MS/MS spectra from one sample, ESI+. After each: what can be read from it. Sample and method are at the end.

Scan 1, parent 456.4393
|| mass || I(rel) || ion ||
|| 67.055 || 37 ||  ||
|| 70.064 || 29 ||  ||
|| 81.069 || 109 || C6H9+ ||
|| 83.085 || 49 || C6H11+ ||
|| 85.101 || 23 ||  ||
|| 95.085 || 146 || C7H11+ ||
|| 97.101 || 58 || C7H13+ ||
|| 109.102 || 76 || C8H13+ ||
|| 123.116 || 29 ||  ||
|| 366.411 || 47 ||  ||
|| 378.410 || 295 || C26H52N+ loss of C2H6O3 ||
|| 379.413 || 84 ||  ||
|| 396.419 || 124 || C26H54NO+ loss of C2H4O2 ||
|| 397.424 || 35 ||  ||
|| 420.421 || 87 || C28H54NO+ loss of 2 H2O ||
|| 438.430 || 1000 || C28H56NO2+ loss of H2O ||
|| 439.433 || 258 ||  ||
|| 456.440 || 360 || precursor ||
-> Likely the lipid Cer 28:0;O2 (C28H57NO3, [M+H]+). Elutes at 19.2 min.

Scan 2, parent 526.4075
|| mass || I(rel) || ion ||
|| 79.054 || 57 || C6H7+ ||
|| 81.069 || 389 || C6H9+ ||
|| 82.066 || 62 || C5H8N+ ||
|| 95.085 || 83 || C7H11+ ||
|| 96.081 || 41 || C6H10N+ ||
|| 102.091 || 45 || C5H12NO+ ||
|| 115.039 || 204 || C5H7O3+ ||
|| 123.117 || 1000 || C9H15+ ||
|| 124.120 || 79 ||  ||
|| 133.049 || 52 || C5H9O4+ ||
|| 138.127 || 370 || C9H16N+ ||
|| 156.139 || 50 || C9H18NO+ ||
|| 255.158 || 153 || C14H23O4+ ||
|| 270.170 || 145 || C14H24NO4+ ||
|| 312.290 || 58 || C19H38NO2+ ||
|| 394.369 || 39 ||  ||
|| 524.472 || 95 ||  ||
|| 526.409 || 173 || precursor ||
-> Best ion formula, uncertain: C30H56NO6+. Elutes at 19.2 min.

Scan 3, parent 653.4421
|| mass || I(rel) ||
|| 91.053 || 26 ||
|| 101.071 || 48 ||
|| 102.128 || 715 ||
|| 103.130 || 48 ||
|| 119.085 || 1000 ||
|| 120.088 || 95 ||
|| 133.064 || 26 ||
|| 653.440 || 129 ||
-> Low-mass fragments fit 119.085 C9H11+, 102.128 C6H16N+. Formula: undetermined. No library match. Elutes at 19.2 min.

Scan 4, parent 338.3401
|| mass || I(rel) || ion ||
|| 69.070 || 99 || C5H9+ ||
|| 71.085 || 40 || C5H11+ ||
|| 79.054 || 53 || C6H7+ ||
|| 81.070 || 96 || C6H9+ ||
|| 83.085 || 255 || C6H11+ ||
|| 86.060 || 39 || C4H8NO+ ||
|| 88.076 || 41 || C4H10NO+ ||
|| 93.069 || 93 || C7H9+ ||
|| 95.085 || 153 || C7H11+ ||
|| 97.065 || 70 || C6H9O+ ||
|| 97.101 || 196 || C7H13+ ||
|| 100.075 || 92 || C5H10NO+ ||
|| 107.085 || 53 || C8H11+ ||
|| 109.101 || 96 || C8H13+ ||
|| 111.081 || 73 || C7H11O+ ||
|| 111.117 || 74 || C8H15+ ||
|| 114.091 || 65 || C6H12NO+ ||
|| 121.101 || 65 || C9H13+ ||
|| 125.096 || 43 || C8H13O+ ||
|| 128.107 || 45 || C7H14NO+ ||
|| 135.117 || 66 || C10H15+ ||
|| 149.132 || 46 || C11H17+ loss of C11H27NO ||
|| 156.137 || 37 ||  ||
|| 212.201 || 34 || C13H26NO+ loss of C9H18 ||
|| 303.305 || 80 || C22H39+ loss of H2O + NH3 ||
|| 321.315 || 222 || C22H41O+ loss of NH3 ||
|| 322.318 || 55 ||  ||
|| 338.341 || 1000 || precursor ||
-> Ion C22H44NO+, likely [M+H]+ of C22H43NO; structure open. Elutes at 19.3 min.

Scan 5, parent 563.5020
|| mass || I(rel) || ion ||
|| 67.053 || 76 || C5H7+ ||
|| 69.070 || 95 || C5H9+ ||
|| 71.085 || 108 || C5H11+ ||
|| 79.054 || 67 || C6H7+ ||
|| 81.070 || 225 || C6H9+ ||
|| 83.085 || 212 || C6H11+ ||
|| 85.101 || 100 || C6H13+ ||
|| 93.069 || 99 || C7H9+ ||
|| 95.085 || 341 || C7H11+ ||
|| 97.101 || 145 || C7H13+ ||
|| 107.084 || 61 || C8H11+ ||
|| 109.101 || 154 || C8H13+ ||
|| 111.116 || 43 || C8H15+ ||
|| 121.101 || 93 || C9H13+ ||
|| 123.116 || 50 ||  ||
|| 135.117 || 97 || C10H15+ ||
|| 149.132 || 52 || C11H17+ ||
|| 281.295 || 72 ||  ||
|| 282.279 || 570 ||  ||
|| 309.327 || 89 ||  ||
|| 310.310 || 526 ||  ||
|| 563.502 || 1000 || precursor ||
-> Best ion formula, uncertain: C36H67O4+. This spectrum alone may not be enough to confirm it. Elutes at 19.8 min.

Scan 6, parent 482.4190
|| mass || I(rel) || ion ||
|| 71.085 || 113 || C5H11+ ||
|| 72.080 || 127 || C4H10N+ ||
|| 74.060 || 152 || C3H8NO+ ||
|| 79.054 || 46 || C6H7+ ||
|| 81.070 || 477 || C6H9+ ||
|| 83.072 || 42 ||  ||
|| 83.085 || 78 || C6H11+ ||
|| 85.065 || 45 || C5H9O+ ||
|| 85.101 || 131 || C6H13+ ||
|| 95.085 || 274 || C7H11+ ||
|| 97.101 || 97 || C7H13+ ||
|| 98.060 || 93 || C5H8NO+ ||
|| 100.075 || 250 || C5H10NO+ ||
|| 109.101 || 135 || C8H13+ ||
|| 111.116 || 40 ||  ||
|| 123.116 || 1000 || C9H15+ ||
|| 124.120 || 82 ||  ||
|| 137.132 || 33 ||  ||
|| 142.087 || 54 || C7H12NO2+ ||
|| 142.122 || 50 || C8H16NO+ ||
|| 267.268 || 607 || C18H35O+ ||
|| 268.271 || 108 ||  ||
|| 285.278 || 80 || C18H37O2+ loss of C11H19NO2 ||
|| 342.299 || 646 || C20H40NO3+ loss of C9H16O ||
|| 343.303 || 148 ||  ||
|| 426.358 || 38 ||  ||
|| 482.419 || 280 || precursor ||
-> Best ion formula, uncertain: C29H56NO4+. Elutes at 19.8 min.

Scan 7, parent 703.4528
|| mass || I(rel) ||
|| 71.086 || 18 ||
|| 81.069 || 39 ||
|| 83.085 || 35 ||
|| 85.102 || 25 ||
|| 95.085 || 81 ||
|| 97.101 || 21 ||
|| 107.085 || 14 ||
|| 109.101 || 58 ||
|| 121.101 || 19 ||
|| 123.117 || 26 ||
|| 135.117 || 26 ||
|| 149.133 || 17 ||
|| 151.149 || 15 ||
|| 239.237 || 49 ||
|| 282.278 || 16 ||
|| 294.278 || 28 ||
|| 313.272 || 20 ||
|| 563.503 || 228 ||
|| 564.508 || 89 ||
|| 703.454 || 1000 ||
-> Best ion formula, uncertain: C42H64NaO7+. Another ion of the same compound would help confirm this. Elutes at 20.0 min.

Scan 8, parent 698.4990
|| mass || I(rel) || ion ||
|| 111.044 || 62 || C6H7O2+ ||
|| 119.085 || 1000 || C9H11+ ||
|| 120.089 || 91 ||  ||
|| 129.054 || 55 || C6H9O3+ ||
|| 681.471 || 303 || C42H65O7+ loss of NH3 ||
|| 682.476 || 133 ||  ||
-> Ion C42H68NO7+, likely [M+NH4]+ of C42H64O7; structure open. Elutes at 20.0 min.
Chance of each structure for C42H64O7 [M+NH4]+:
- 33% CCCCCCCCCCCCCCCCCC(=O)OCC(O)C1OC(c2ccc(C)c(C)c2)OC2COC(c3ccc(C)c(C)c3)OC21
- 67% not listed

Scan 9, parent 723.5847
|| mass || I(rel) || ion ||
|| 70.065 || 277 || C4H8N+ ||
|| 112.075 || 1000 || C6H10NO+ ||
|| 113.079 || 59 ||  ||
|| 115.087 || 121 || C5H11N2O+ ||
|| 116.071 || 47 || C5H10NO2+ ||
|| 129.102 || 125 || C6H13N2O+ ||
|| 157.098 || 51 || C7H13N2O2+ ||
|| 175.108 || 844 || C7H15N2O3+ ||
|| 176.110 || 74 ||  ||
|| 411.321 || 390 || C23H43N2O4+ ||
|| 412.326 || 81 ||  ||
|| 429.331 || 87 || C23H45N2O5+ ||
|| 723.586 || 370 || precursor ||
-> Best ion formula, uncertain: C42H79N2O7+. Elutes at 20.2 min.

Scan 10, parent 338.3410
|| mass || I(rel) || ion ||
|| 69.070 || 88 || C5H9+ ||
|| 71.085 || 48 || C5H11+ ||
|| 79.054 || 45 || C6H7+ ||
|| 81.070 || 124 || C6H9+ ||
|| 83.085 || 238 || C6H11+ ||
|| 85.101 || 48 || C6H13+ ||
|| 86.060 || 52 || C4H8NO+ ||
|| 93.070 || 90 || C7H9+ ||
|| 95.086 || 149 || C7H11+ ||
|| 97.065 || 111 || C6H9O+ ||
|| 97.101 || 167 || C7H13+ ||
|| 100.075 || 76 || C5H10NO+ ||
|| 107.085 || 76 || C8H11+ ||
|| 109.101 || 61 || C8H13+ ||
|| 111.081 || 88 || C7H11O+ ||
|| 111.116 || 53 || C8H15+ ||
|| 114.091 || 92 || C6H12NO+ ||
|| 121.101 || 74 || C9H13+ ||
|| 125.096 || 47 || C8H13O+ ||
|| 128.107 || 66 || C7H14NO+ ||
|| 135.118 || 96 ||  ||
|| 149.133 || 67 || C11H17+ loss of C11H27NO ||
|| 303.305 || 92 || C22H39+ loss of H2O + NH3 ||
|| 321.316 || 232 || C22H41O+ loss of NH3 ||
|| 338.342 || 1000 || precursor ||
-> Ion C22H44NO+, likely [M+H]+ of C22H43NO; structure open. Elutes at 20.4 min.

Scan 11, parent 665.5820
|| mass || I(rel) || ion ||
|| 70.065 || 270 || C4H8N+ ||
|| 102.128 || 49 || C6H16N+ ||
|| 112.075 || 202 || C6H10NO+ ||
|| 115.086 || 1000 || C5H11N2O+ ||
|| 116.070 || 153 || C5H10NO2+ ||
|| 116.089 || 73 ||  ||
|| 133.097 || 61 || C5H13N2O2+ ||
|| 175.108 || 134 || C7H15N2O3+ ||
|| 237.221 || 51 || C16H29O+ ||
|| 351.302 || 78 ||  ||
|| 352.284 || 96 || C21H38NO3+ ||
|| 411.321 || 68 || C23H43N2O4+ ||
|| 439.201 || 57 ||  ||
|| 495.265 || 96 ||  ||
|| 607.389 || 123 ||  ||
|| 665.581 || 689 || precursor ||
-> Ion C40H77N2O5+, likely [M+H]+ of C40H76N2O5; structure open. Likely class: Carboxylic acids and derivatives. Elutes at 20.4 min.
Chance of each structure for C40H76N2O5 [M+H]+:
- 18% CCCCCCCCCCCCCC(CC(=O)NC(CCCN)C(=O)O)OC(=O)CCCCCCCCCC1CC1CCCCCC
- 9% CCCCCCCCCC=CCCCCCCCC(=O)OC(CCCCCCCC)CCCCCCC(=O)NC(CCCN)C(=O)O
- 6% CCCCCCC=CCCCCCCCC(=O)OC(CCCCCCCCCC)CCCCCCCC(=O)NC(CCCN)C(=O)O
- 6% CCCCCCCCC=CCCCC(CCCCCCCC(=O)NC(CCCN)C(=O)O)OC(=O)CCCCCCCCCCCC
- 61% not listed

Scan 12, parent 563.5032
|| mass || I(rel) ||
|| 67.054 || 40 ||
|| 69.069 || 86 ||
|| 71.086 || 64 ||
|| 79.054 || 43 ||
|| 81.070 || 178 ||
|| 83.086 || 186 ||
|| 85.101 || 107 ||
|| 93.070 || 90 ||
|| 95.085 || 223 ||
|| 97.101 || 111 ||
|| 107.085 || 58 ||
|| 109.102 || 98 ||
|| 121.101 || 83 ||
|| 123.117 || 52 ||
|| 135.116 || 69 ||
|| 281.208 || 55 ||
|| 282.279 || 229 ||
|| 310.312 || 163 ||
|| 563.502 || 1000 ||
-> Low-mass fragments fit 135.116 C10H15+, 123.117 C9H15+, 121.101 C9H13+, 109.102 C8H13+, 107.085 C8H11+, 97.101 C7H13+, 95.085 C7H11+, 93.070 C7H9+, 85.101 C6H13+, 83.086 C6H11+, 81.070 C6H9+, 79.054 C6H7+, 71.086 C5H11+, 69.069 C5H9+, 67.054 C5H7+. Formula: undetermined. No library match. Elutes at 20.8 min.

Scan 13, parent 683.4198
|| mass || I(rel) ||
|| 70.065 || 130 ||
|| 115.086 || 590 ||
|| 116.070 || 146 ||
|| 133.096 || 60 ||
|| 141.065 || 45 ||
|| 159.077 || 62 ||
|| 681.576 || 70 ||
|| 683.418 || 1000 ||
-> Low-mass fragments fit 141.065 C6H9N2O2+, 133.096 C5H13N2O2+, 116.070 C5H10NO2+, 115.086 C5H11N2O+, 70.065 C4H8N+. Commonly read as 70.065 (proline immonium), though other structures fit. Formula: undetermined. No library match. Elutes at 21.4 min.

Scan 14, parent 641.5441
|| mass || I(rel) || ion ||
|| 70.065 || 229 || C4H8N+ ||
|| 83.086 || 21 ||  ||
|| 97.075 || 23 ||  ||
|| 113.071 || 20 ||  ||
|| 115.087 || 1000 || C5H11N2O+ ||
|| 116.071 || 257 || C5H10NO2+ ||
|| 116.090 || 48 ||  ||
|| 133.097 || 84 || C5H13N2O2+ ||
|| 141.066 || 29 ||  ||
|| 159.077 || 49 || C6H11N2O3+ ||
|| 237.221 || 29 ||  ||
|| 333.290 || 46 || C21H37N2O+ ||
|| 351.301 || 57 || C21H39N2O2+ ||
|| 352.285 || 127 || C21H38NO3+ ||
|| 353.289 || 26 ||  ||
|| 369.314 || 30 ||  ||
|| 639.529 || 42 ||  ||
|| 641.545 || 447 || precursor ||
-> Ion C37H73N2O6+, likely [M+H]+ of C37H72N2O6; structure open. Elutes at 21.6 min.

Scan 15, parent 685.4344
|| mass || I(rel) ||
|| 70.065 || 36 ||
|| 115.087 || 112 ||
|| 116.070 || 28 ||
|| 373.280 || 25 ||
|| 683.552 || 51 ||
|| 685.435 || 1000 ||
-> Low-mass fragments fit 116.070 C5H10NO2+, 115.087 C5H11N2O+, 70.065 C4H8N+. Commonly read as 70.065 (proline immonium), though other structures fit. Formula: undetermined. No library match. Elutes at 21.9 min.

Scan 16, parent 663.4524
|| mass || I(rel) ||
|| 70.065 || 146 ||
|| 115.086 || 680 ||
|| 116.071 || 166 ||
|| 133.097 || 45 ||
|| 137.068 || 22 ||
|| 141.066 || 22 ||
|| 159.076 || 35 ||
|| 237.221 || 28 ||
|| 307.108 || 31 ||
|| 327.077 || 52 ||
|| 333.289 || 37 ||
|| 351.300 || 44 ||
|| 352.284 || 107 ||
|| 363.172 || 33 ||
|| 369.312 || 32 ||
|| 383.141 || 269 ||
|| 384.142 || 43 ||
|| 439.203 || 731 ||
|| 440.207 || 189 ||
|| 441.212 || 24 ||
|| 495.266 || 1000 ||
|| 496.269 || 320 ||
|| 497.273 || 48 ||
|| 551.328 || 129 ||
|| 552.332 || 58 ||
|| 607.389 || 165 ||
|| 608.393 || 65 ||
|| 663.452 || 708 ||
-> Precursor loses C4H8 to 607.389. Low-mass fragments fit 116.071 C5H10NO2+, 115.086 C5H11N2O+, 70.065 C4H8N+. Formula: undetermined. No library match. Elutes at 22.0 min.

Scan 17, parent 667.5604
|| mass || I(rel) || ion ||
|| 70.065 || 225 || C4H8N+ ||
|| 115.086 || 1000 || C5H11N2O+ ||
|| 116.070 || 238 || C5H10NO2+ ||
|| 116.088 || 51 ||  ||
|| 133.097 || 79 || C5H13N2O2+ ||
|| 141.066 || 21 ||  ||
|| 159.076 || 51 || C6H11N2O3+ ||
|| 237.221 || 35 ||  ||
|| 333.290 || 50 || C21H37N2O+ ||
|| 351.301 || 60 || C21H39N2O2+ ||
|| 352.285 || 128 || C21H38NO3+ ||
|| 353.288 || 26 ||  ||
|| 369.312 || 40 || C21H41N2O3+ ||
|| 665.581 || 24 ||  ||
|| 667.560 || 427 || precursor ||
-> Ion C39H75N2O6+, likely [M+H]+ of C39H74N2O6; structure open. Elutes at 22.0 min.
Chance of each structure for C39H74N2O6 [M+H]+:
- 11% CCCCCCC=CCCCCCCCC(O)CC(=O)OC(CCCCCCCCCCCCC)CC(=O)NC(CCCN)C(=O)O (in silico)
- 89% not listed

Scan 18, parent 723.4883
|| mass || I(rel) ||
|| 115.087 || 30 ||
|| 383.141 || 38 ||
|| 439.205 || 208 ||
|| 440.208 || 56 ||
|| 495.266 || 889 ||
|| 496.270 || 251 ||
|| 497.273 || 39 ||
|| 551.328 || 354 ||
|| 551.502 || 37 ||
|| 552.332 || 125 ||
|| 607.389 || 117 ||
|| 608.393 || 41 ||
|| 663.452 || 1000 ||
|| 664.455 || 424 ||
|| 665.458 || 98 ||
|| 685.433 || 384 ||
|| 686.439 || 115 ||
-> Best ion formula, uncertain: C39H73NaO8P+. Another ion of the same compound would help confirm this. Some main peaks are unassigned, so the spectrum may be mixed. Elutes at 22.1 min.

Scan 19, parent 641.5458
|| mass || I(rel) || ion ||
|| 70.065 || 241 || C4H8N+ ||
|| 97.101 || 21 ||  ||
|| 113.071 || 23 ||  ||
|| 115.086 || 1000 || C5H11N2O+ ||
|| 116.070 || 276 || C5H10NO2+ ||
|| 116.089 || 73 ||  ||
|| 117.073 || 23 ||  ||
|| 133.097 || 84 || C5H13N2O2+ ||
|| 141.066 || 23 ||  ||
|| 159.076 || 40 ||  ||
|| 237.222 || 43 ||  ||
|| 333.290 || 37 ||  ||
|| 351.302 || 48 || C26H39+ ||
|| 352.286 || 150 || C24H36N2+• ||
|| 353.289 || 36 ||  ||
|| 369.310 || 44 || C21H41N2O3+ ||
|| 641.544 || 728 || precursor ||
-> Ion C37H73N2O6+, likely [M+H]+ of C37H72N2O6; structure open. Elutes at 22.3 min.

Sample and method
Organism or sample type: Burkholderia cenocepacia
Mass spectrometer: impact II
Sample metadata: medium: M9 minimal medium; extract: ethyl acetate; method: positive mode, impact II; strain: J2315
Project: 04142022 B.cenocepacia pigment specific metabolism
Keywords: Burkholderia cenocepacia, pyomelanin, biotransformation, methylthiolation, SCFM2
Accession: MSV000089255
